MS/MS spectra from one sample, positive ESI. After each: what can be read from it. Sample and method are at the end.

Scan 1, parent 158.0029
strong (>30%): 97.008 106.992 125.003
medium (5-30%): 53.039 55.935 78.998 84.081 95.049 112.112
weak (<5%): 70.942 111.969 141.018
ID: Small ions: 53.039 C4H5+. Retention 1.7 min.

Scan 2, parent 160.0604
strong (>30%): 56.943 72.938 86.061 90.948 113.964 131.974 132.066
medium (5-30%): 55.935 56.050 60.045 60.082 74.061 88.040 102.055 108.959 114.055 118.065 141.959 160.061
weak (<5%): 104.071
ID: Ion formula probably C6H10NO4+. Possibly formed in the source. Some main peaks are unassigned, so the spectrum may be mixed. Retention 1.7 min.

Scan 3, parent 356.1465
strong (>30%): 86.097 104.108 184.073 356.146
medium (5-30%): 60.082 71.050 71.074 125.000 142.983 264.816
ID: A weak lead: LPC 5:1;O, C13H26NO8P, [M+H]+. Estimated probability 0.90. Retention 1.7 min.
Peaks: 356.146: C13H27NO8P+ precursor; 184.073: C5H15NO4P+; 125.000: C2H6O4P+; 104.108: C5H14NO+; 86.097: C5H12N+; 71.050: C4H7O+; 60.082: C3H10N+

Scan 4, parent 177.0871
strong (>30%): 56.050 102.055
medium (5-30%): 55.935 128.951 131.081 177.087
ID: [M+H]+ of C6H12N2O4, probably Ethylenediaminediacetic acid, O=C(O)CNCCNCC(=O)O. Estimated probability 0.71. Retention 1.7 min.
Peaks: 177.087: C6H13N2O4+ precursor; 131.081: C5H11N2O2+; 102.055: C4H8NO2+; 56.050: C3H6N+
Structure candidates for C6H12N2O4 [M+H]+, most likely first: Ethylenediaminediacetic acid, O=C(O)CNCCNCC(=O)O: 0.71; 2-[2-aminoethyl(carboxymethyl)amino]acetic acid, NCCN(CC(=O)O)CC(=O)O: 0.11; something else: 0.18

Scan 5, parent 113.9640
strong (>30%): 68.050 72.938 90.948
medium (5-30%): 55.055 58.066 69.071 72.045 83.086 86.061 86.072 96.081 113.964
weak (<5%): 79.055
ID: Reads as iron adduct ion (FeC2H4NO+). Estimated probability 0.97. Retention 1.7 min.

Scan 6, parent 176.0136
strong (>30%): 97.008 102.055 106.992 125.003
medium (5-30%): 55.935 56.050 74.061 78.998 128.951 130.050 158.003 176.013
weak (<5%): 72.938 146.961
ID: Neutral losses: H2O to 158.003. Small ions: 56.050 C3H6N+. Retention 1.7 min.

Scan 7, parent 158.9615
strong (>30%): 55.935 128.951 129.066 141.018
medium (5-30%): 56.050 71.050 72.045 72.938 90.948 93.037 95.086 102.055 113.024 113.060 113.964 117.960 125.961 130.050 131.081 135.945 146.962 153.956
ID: Reads as iron adduct ion (FeC3H5NO3+). Estimated probability 0.97. Retention 1.7 min.

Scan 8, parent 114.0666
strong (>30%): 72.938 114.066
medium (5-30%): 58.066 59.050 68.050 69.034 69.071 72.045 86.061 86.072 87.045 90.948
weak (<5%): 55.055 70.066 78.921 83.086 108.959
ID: Ion formula probably C4H8N3O+. Retention 1.7 min.

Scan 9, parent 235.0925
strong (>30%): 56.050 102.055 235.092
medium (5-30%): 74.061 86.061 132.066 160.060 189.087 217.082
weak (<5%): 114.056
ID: [M+H]+ of C8H14N2O6, probably Ethylenediaminetriacetic acid, O=C(O)CNCCN(CC(=O)O)CC(=O)O. Estimated probability 0.71. Retention 1.7 min.
Peaks: 235.092: C8H15N2O6+ precursor; 217.082: C8H13N2O5+; 189.087: C7H13N2O4+; 160.060: C6H10NO4+; 132.066: C5H10NO3+; 114.056: C5H8NO2+; 102.055: C4H8NO2+; 86.061: C4H8NO+; 74.061: C3H8NO+; 56.050: C3H6N+
Structure candidates for C8H14N2O6 [M+H]+, most likely first: Ethylenediaminetriacetic acid, O=C(O)CNCCN(CC(=O)O)CC(=O)O: 0.71; something else: 0.29

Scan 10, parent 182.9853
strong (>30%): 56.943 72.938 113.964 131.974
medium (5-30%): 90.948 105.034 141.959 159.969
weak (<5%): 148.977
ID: Reads as inorganic or metal-containing ion. Estimated probability 0.80. Retention 1.7 min.

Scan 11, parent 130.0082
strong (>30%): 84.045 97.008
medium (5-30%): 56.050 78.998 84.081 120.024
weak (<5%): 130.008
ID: Reads as aluminium adduct ion (AlC3H5NO3+). Estimated probability 0.52. Retention 1.7 min.

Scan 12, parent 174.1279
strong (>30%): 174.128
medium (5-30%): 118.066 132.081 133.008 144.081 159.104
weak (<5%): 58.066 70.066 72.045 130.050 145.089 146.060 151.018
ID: [M+H]+ of C12H15N, probably 2,2,4-Trimethyl-1,2-dihydroquinoline, CC1=CC(C)(C)Nc2ccccc21. Estimated probability 0.85. Retention 1.7 min.
Peaks: 174.128: C12H16N+ precursor; 159.104: C11H13N+•; 145.089: C10H11N+•; 144.081: C10H10N+; 132.081: C9H10N+; 118.066: C8H8N+; 70.066: C4H8N+; 58.066: C3H8N+
Structure candidates for C12H15N [M+H]+, most likely first: 2,2,4-Trimethyl-1,2-dihydroquinoline, CC1=CC(C)(C)Nc2ccccc21: 0.85; something else: 0.15

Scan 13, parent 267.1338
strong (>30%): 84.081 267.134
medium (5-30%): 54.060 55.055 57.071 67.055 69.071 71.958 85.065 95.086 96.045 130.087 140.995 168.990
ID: Ion formula C13H19N2O4+; adduct and structure open. Likely class: Carboxylic acids and derivatives. This scan alone may not settle the call. Estimated probability 0.94. Retention 1.8 min.
Peaks: 267.134: C13H19N2O4+ precursor; 130.087: C6H12NO2+; 96.045: C5H6NO+; 95.086: C7H11+; 85.065: C5H9O+; 84.081: C5H10N+; 69.071: C5H9+; 67.055: C5H7+; 57.071: C4H9+; 55.055: C4H7+
Structure candidates for C13H18N2O4 [M+H]+, most likely first: CC(=O)NC(CCCCn1ccc(=O)cc1)C(=O)O (in silico): 0.10; CC(=O)NC(CCCC[n+]1cccc(O)c1)C(=O)[O-] (in silico): 0.03; something else: 0.87

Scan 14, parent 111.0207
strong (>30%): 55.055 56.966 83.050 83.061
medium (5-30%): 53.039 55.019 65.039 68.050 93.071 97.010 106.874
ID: Small ions: 55.019 C3H3O+. Retention 1.8 min.

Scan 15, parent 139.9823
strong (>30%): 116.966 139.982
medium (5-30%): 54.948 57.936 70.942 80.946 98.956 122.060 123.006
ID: Reads as inorganic or metal-containing ion. Estimated probability 0.80. Retention 1.8 min.

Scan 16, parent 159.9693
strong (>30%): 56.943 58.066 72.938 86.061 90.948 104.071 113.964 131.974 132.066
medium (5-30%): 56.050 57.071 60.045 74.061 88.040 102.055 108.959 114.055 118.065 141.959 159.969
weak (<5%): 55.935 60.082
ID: Reads as inorganic or metal-containing ion. Estimated probability 0.80. Retention 1.8 min.

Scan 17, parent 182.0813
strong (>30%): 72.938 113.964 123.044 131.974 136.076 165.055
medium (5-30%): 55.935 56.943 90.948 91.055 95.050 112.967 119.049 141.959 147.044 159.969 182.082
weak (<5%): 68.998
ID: Ion formula C9H12NO3+; adduct and structure open. Some main peaks are unassigned, so the spectrum may be mixed. Retention 1.8 min.

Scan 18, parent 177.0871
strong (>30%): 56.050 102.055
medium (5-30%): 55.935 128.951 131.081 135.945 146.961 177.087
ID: [M+H]+ of C6H12N2O4; best candidate, uncertain: Ethylenediaminediacetic acid, O=C(O)CNCCNCC(=O)O. Estimated probability 0.70. Retention 1.8 min.
Peaks: 177.087: C6H13N2O4+ precursor; 131.081: C5H11N2O2+; 102.055: C4H8NO2+; 56.050: C3H6N+
Structure candidates for C6H12N2O4 [M+H]+, most likely first: Ethylenediaminediacetic acid, O=C(O)CNCCNCC(=O)O: 0.70; 2-amino-4-(2-aminoacetyl)oxybutanoic acid, NCC(=O)OCCC(N)C(=O)O: 0.05; something else: 0.25

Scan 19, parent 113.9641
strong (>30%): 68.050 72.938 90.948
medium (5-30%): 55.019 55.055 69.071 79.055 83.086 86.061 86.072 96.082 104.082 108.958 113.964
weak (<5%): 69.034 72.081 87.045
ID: Reads as iron adduct ion (FeC2H4NO+). Estimated probability 0.97. Retention 1.8 min.

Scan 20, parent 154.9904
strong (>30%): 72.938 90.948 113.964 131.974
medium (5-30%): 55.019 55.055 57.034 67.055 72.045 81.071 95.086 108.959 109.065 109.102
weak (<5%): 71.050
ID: Reads as iron adduct ion (FeC4H7N2O+). Estimated probability 0.95. Retention 1.8 min.

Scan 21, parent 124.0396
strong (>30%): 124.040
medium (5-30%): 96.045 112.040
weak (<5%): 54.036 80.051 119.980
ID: Ion C6H6NO2+, likely [M+H]+ of C6H5NO2; structure open. Estimated probability 0.89. Retention 1.8 min.
Peaks: 124.040: C6H6NO2+ precursor; 96.045: C5H6NO+; 80.051: C5H6N+
Structure candidates for C6H5NO2 [M+H]+, most likely first: nicotinic acid, O=C(O)c1cccnc1: 0.27; Picolinic acid, O=C(O)c1ccccn1: 0.03; something else: 0.70

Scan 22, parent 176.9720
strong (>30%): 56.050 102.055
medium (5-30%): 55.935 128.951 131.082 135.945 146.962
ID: Reads as iron adduct ion (FeC3H7NO4+). This scan alone may not settle the call. Estimated probability 0.92. Retention 1.8 min.

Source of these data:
Organism: Mus musculus domesticus
Acquired on: Q Exactive
Material: serum
Study: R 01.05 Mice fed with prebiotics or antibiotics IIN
